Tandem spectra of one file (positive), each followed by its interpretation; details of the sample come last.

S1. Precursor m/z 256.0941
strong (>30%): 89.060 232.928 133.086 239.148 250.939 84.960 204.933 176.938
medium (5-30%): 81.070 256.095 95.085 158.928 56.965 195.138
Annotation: Best ion formula, uncertain: C13H15NNaO3+. Another ion of the same compound would help confirm this. It comes off at 4.0 min.

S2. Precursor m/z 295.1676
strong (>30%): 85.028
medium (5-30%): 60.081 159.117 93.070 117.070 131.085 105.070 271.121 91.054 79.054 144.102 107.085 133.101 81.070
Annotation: By mass alone: 159.117 C12H15+, 131.085 C10H11+, 117.070 C9H9+, 107.085 C8H11+, 105.070 C8H9+, 93.070 C7H9+, 91.054 C7H7+, 85.028 C4H5O2+, 81.070 C6H9+, 79.054 C6H7+, 60.081 C3H10N+. Candidate ion formulas, none certain: C12H27N2O4S+ (88% of fragment height). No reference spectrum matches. It comes off at 4.9 min.

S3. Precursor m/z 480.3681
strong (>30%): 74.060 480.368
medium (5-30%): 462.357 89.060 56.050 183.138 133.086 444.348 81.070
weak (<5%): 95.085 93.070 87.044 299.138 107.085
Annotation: Ion C28H50NO5+, likely [M+H]+ of C28H49NO5; structure open. Estimated probability 0.79. It comes off at 4.5 min.
Annotated peaks: 480.368 C28H50NO5+ precursor; 462.357 C28H48NO4+ (loss of H2O); 444.348 C28H46NO3+ (loss of 2 H2O); 183.138 C11H19O2+; 107.085 C8H11+; 95.085 C7H11+; 93.070 C7H9+; 87.044 C4H7O2+; 81.070 C6H9+; 74.060 C3H8NO+; 56.050 C3H6N+

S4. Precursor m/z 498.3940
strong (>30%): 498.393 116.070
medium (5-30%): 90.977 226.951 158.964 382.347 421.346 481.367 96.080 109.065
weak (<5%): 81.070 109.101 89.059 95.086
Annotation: Best ion formula, uncertain: C32H52NO3+. Estimated probability 0.81. It comes off at 8.5 min.
Annotated peaks: 498.393 C32H52NO3+ precursor; 481.367 C32H49O3+ (loss of NH3); 421.346 C30H45O+ (loss of C2H7NO2); 382.347 C27H44N+ (loss of C5H8O3); 116.070 C5H10NO2+; 109.101 C8H13+; 109.065 C7H9O+; 96.080 C6H10N+; 95.086 C7H11+; 81.070 C6H9+

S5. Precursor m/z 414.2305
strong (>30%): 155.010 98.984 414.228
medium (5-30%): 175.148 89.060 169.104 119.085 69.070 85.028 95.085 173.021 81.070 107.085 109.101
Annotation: By mass alone: 119.085 C9H11+, 109.101 C8H13+, 107.085 C8H11+, 95.085 C7H11+, 89.060 C4H9O2+, 85.028 C4H5O2+, 81.070 C6H9+, 69.070 C5H9+. No formula scored well. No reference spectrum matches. It comes off at 5.0 min.

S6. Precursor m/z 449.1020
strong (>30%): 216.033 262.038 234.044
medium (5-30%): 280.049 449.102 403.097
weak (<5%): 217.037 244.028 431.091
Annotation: Candidate ion formulas, none certain: C20H21N2O8S+ (98% of fragment height); C20H23N2O6P2+ (98% of fragment height). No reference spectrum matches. It comes off at 2.7 min.

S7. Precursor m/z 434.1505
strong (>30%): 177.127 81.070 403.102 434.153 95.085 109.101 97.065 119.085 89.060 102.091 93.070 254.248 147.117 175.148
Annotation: By mass alone: 147.117 C11H15+, 119.085 C9H11+, 109.101 C8H13+, 95.085 C7H11+, 93.070 C7H9+, 89.060 C4H9O2+, 81.070 C6H9+. No formula scored well. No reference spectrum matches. It comes off at 5.2 min.

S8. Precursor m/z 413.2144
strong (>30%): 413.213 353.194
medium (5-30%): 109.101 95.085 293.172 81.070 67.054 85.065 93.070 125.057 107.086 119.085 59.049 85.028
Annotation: Mass differences fit C2H4O2 to 353.194. By mass alone: 119.085 C9H11+, 109.101 C8H13+, 107.086 C8H11+, 95.085 C7H11+, 93.070 C7H9+, 85.028 C4H5O2+, 81.070 C6H9+, 67.054 C5H7+, 59.049 C3H7O+. Candidate ion formulas, none certain: C19H34NaO8+ (100% of fragment height). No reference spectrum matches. It comes off at 4.5 min.

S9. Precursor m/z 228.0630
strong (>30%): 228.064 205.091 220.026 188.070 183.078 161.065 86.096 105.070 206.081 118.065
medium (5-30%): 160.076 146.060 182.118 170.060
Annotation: The ion is C11H11NNaO3+. Another ion of the same compound would help confirm this. It comes off at 2.7 min.

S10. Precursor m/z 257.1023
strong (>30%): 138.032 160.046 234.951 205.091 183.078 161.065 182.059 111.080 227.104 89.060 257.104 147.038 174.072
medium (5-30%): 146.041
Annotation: By mass alone: 89.060 C4H9O2+. No formula scored well. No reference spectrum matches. It comes off at 2.8 min.

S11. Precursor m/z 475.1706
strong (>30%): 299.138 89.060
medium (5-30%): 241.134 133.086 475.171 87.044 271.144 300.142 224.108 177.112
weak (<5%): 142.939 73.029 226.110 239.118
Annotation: Mass differences fit C6H8O6 to 299.138. Candidate ion formulas, none certain: C23H27N2O9+ (94% of fragment height). If right, neutral C23H26N2O9, [M+H]+. Assuming C23H27N2O9+: fragment formulas: 299.138 C17H19N2O3+, 271.144 C16H19N2O2+, 241.134 C15H17N2O+, 224.108 C15H14NO+, 177.112 C8H17O4+, 89.060 C4H9O2+, 87.044 C4H7O2+. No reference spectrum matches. It comes off at 3.6 min.

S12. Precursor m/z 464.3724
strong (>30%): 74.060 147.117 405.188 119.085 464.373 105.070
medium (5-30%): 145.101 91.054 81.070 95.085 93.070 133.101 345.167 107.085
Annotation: Best ion formula, uncertain: C28H50NO4+. Estimated probability 0.78. It comes off at 5.0 min.
Annotated peaks: 464.373 C28H50NO4+ precursor; 147.117 C11H15+; 145.101 C11H13+; 119.085 C9H11+; 107.085 C8H11+; 105.070 C8H9+; 95.085 C7H11+; 93.070 C7H9+; 91.054 C7H7+; 81.070 C6H9+; 74.060 C3H8NO+

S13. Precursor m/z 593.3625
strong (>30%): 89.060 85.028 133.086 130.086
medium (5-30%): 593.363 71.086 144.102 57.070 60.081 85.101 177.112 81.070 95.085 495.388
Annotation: Mass differences fit H3PO4 to 495.388. By mass alone: 95.085 C7H11+, 89.060 C4H9O2+, 85.101 C6H13+, 85.028 C4H5O2+, 81.070 C6H9+, 71.086 C5H11+, 60.081 C3H10N+, 57.070 C4H9+. Candidate ion formulas, none certain: C28H53N2O11+ (96% of fragment height). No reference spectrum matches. It comes off at 6.0 min.

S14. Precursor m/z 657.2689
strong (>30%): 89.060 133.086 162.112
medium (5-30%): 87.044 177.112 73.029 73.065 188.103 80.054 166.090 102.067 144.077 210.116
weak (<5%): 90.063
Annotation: By mass alone: 89.060 C4H9O2+, 87.044 C4H7O2+, 73.065 C4H9O+, 73.029 C3H5O2+. No formula scored well. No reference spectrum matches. It comes off at 4.2 min.

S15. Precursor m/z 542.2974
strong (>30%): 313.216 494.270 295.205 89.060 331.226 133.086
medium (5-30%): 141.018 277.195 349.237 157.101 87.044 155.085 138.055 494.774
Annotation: By mass alone: 157.101 C12H13+, 155.085 C12H11+, 138.055 C7H8NO2+, 89.060 C4H9O2+, 87.044 C4H7O2+. No formula scored well. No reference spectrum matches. It comes off at 3.3 min.

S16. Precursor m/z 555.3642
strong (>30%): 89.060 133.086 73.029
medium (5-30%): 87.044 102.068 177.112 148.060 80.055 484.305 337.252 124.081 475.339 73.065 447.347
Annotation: By mass alone: 89.060 C4H9O2+, 87.044 C4H7O2+, 73.065 C4H9O+, 73.029 C3H5O2+. Candidate ion formulas, none certain: C29H51N2O8+ (83% of fragment height). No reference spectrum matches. It comes off at 4.4 min.

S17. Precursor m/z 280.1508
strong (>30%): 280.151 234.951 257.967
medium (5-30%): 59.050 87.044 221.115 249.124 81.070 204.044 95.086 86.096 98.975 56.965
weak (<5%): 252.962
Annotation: Best ion formula, uncertain: C13H23NNaO4+. Another ion of the same compound would help confirm this. It comes off at 3.5 min.

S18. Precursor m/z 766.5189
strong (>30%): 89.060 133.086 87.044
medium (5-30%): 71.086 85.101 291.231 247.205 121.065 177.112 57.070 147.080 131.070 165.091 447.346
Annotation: By mass alone: 89.060 C4H9O2+, 87.044 C4H7O2+, 85.101 C6H13+, 71.086 C5H11+, 57.070 C4H9+. No formula scored well. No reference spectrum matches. It comes off at 6.6 min.

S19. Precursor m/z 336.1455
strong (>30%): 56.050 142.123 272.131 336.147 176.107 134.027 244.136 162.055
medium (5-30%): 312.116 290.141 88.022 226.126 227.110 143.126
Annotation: Mass differences fit CH2O2 to 290.141, CH2O2 + H2O to 272.131. By mass alone: 56.050 C3H6N+. Candidate ion formulas, none certain: C14H26NO6S+ (89% of fragment height). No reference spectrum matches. It comes off at 3.0 min.

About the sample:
Sample origin: Homo sapiens
Acquired on: Q Exactive
Study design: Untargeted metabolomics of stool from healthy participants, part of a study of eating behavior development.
Method: C18 RP-UHPLC, Q Exactive, positive mode
Extract: ethanol-water (9:1)
Clinical group: healthy
Material: stool
Title: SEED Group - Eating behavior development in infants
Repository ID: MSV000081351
